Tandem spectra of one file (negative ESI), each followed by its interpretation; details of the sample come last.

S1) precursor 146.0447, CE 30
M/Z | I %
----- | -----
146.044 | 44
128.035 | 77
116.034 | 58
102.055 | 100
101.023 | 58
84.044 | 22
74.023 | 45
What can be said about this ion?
Likely formula C5H9NO4 ([M-H]-, ion C5H8NO4-). Confidence 0.90. Observed at 92 s.
Ranked candidates for C5H9NO4 [M-H]-: glutamic acid, NC(CCC(=O)O)C(=O)O: 15%; other: 85%
Annotated peaks: 74.023: C2H4NO2- (loss of C3H4O2); 84.044: C4H6NO- (loss of CH2O3); 101.023: C4H5O3- (loss of CH3NO); 102.055: C4H8NO2- (loss of CO2); 116.034: C4H6NO3- (loss of CH2O); 128.035: C5H6NO3- (loss of H2O); 146.044: precursor

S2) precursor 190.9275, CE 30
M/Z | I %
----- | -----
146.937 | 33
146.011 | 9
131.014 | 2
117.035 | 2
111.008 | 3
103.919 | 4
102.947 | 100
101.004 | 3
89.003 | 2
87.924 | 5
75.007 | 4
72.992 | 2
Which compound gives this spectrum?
Likely inorganic or metal-containing ion. Confidence 0.80. Observed at 56 s.

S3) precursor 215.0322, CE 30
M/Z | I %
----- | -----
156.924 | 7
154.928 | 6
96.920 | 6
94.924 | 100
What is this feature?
Likely inorganic or metal-containing ion. Confidence 0.80. The spectrum may be mixed. Observed at 83 s.

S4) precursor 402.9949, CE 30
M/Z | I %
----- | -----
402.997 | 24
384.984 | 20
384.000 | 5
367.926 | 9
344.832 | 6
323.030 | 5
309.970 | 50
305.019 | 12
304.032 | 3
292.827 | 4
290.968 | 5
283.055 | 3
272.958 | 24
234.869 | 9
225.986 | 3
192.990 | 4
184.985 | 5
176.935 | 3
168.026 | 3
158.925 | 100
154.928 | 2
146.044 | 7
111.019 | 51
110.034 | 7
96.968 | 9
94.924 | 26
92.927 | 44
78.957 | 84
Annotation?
[M-H]- of C9H14N2O12P2, probably Uridine 5'-diphosphate, O=c1ccn(C2OC(COP(=O)(O)OP(=O)(O)O)C(O)C2O)c(=O)[nH]1. Much of the strong signal is not assigned to this ion. Observed at 75 s.

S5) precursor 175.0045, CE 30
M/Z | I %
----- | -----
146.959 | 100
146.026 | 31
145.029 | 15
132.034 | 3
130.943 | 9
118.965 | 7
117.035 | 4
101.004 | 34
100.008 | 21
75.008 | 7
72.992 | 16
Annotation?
Mass differences fit C2H2O3 to 101.004. No confident formula. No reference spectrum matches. Observed at 48 s.

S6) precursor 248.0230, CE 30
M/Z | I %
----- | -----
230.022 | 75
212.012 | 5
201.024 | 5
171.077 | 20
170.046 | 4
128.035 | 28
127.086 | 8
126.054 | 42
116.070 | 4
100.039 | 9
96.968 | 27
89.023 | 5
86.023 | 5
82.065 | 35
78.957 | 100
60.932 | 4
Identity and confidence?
No confident formula. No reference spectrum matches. Observed at 101 s.

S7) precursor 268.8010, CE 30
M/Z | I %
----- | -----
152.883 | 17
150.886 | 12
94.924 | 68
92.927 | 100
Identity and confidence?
Likely inorganic or metal-containing ion. Confidence 0.80. Observed at 80 s.

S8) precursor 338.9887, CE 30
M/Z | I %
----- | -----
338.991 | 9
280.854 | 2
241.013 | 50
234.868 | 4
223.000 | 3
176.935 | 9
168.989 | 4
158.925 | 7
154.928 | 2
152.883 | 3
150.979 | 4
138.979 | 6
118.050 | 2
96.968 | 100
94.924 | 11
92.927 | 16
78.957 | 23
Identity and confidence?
The ion is C6H13O12P2-. This ion alone may not settle the call. Observed at 78 s.

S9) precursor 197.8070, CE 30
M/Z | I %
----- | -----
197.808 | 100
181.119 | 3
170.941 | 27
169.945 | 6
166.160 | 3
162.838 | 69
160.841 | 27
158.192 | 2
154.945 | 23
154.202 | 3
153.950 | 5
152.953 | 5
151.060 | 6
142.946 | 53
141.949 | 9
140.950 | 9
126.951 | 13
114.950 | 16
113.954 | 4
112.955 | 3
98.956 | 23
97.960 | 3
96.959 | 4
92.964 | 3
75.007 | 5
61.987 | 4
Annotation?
Likely inorganic or metal-containing ion. Confidence 0.80. Observed at 56 s.

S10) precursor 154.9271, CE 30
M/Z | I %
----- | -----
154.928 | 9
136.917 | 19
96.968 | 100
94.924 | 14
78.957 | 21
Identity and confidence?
Likely inorganic or metal-containing ion. Confidence 0.80. Observed at 80 s.

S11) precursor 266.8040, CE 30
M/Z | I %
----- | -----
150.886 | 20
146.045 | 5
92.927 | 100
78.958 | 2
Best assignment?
Likely inorganic or metal-containing ion. Confidence 0.80. Observed at 83 s.

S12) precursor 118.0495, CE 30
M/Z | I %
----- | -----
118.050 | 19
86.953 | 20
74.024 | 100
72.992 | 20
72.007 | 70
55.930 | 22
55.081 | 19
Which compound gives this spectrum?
Mass differences fit C2H7N to 72.992, C2H6O to 72.007. No confident formula. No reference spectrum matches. Observed at 83 s.

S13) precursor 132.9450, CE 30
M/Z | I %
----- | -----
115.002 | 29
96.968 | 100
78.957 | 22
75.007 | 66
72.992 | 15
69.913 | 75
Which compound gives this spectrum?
Likely inorganic or metal-containing ion. A better scan would help confirm this. Confidence 0.78. Observed at 83 s.

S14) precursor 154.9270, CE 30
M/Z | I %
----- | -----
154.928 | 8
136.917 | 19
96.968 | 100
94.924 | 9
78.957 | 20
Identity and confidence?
Likely inorganic or metal-containing ion. Confidence 0.80. Observed at 94 s.

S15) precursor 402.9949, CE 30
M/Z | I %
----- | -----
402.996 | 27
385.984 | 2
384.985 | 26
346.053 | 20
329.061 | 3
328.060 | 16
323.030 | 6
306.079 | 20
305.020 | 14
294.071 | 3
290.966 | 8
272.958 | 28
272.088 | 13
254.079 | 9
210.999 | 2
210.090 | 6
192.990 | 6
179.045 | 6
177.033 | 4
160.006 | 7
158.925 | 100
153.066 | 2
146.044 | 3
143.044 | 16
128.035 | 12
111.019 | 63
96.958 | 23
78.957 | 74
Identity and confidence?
[M-H]- of C9H14N2O12P2; best candidate, uncertain: Uridine 5'-diphosphate, O=c1ccn(C2OC(COP(=O)(O)OP(=O)(O)O)C(O)C2O)c(=O)[nH]1. Much of the strong signal is not assigned to this ion. Observed at 97 s.

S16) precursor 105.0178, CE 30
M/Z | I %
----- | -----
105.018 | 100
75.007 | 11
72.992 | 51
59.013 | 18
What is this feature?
Best ion formula, uncertain: C3H5O4-. Confidence 0.85. Observed at 95 s.
Annotated peaks: 59.013: C2H3O2- (loss of CH2O2); 72.992: C2HO3- (loss of CH4O); 75.007: C2H3O3- (loss of CH2O); 105.018: precursor

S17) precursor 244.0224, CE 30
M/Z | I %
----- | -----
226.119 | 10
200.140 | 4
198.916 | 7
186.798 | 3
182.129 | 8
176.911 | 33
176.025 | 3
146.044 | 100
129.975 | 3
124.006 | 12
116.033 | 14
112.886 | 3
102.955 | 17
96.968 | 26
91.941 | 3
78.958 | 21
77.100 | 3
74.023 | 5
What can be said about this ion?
Best ion formula, uncertain: C5H11NO8P-. Confidence 0.59. Observed at 90 s.
Annotated peaks: 74.023: C2H4NO2- (loss of C3H7O6P); 78.958: O3P- (loss of C5H11NO5); 96.968: H2O4P- (loss of C5H9NO4); 146.044: C5H8NO4- (loss of H3PO4)

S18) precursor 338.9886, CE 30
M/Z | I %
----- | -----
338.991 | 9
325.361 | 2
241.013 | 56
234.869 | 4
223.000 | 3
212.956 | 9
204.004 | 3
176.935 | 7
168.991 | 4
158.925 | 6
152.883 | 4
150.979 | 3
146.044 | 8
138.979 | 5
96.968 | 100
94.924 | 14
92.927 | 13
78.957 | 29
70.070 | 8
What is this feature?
The ion is C6H13O12P2-. This ion alone may not settle the call. Observed at 90 s.

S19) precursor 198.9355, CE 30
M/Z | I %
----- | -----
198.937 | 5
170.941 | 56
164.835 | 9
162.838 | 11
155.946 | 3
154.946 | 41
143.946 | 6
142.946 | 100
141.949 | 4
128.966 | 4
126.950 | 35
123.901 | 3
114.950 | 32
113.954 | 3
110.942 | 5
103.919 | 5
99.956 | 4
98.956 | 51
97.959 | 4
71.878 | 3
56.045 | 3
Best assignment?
Likely inorganic or metal-containing ion. Confidence 0.80. Observed at 57 s.

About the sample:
Species: Homo sapiens
MS platform: Agilent 6545 QTOF
Genotype: control (empty vector)
Material: breast cancer cells
Extract: 80% methanol
Strain: MDA-MB-231
Run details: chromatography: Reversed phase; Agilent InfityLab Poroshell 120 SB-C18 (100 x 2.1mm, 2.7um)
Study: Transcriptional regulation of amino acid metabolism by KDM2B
